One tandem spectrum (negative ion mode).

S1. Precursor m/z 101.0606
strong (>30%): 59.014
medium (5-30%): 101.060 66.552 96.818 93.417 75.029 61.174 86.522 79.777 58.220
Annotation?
Mass differences fit C3H6 to 59.014. Ion formula probably C5H9O2-. Retention 0.3 min. Energy setting: 35.

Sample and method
Species: Vibrio cholerae
Acquired on: Thermo Fusion Orbitrap
This injection: strain: N16961 background; material: bacterial cells; method: hilic neg; sample source: Bacterial origin; factor: mutanat
Study: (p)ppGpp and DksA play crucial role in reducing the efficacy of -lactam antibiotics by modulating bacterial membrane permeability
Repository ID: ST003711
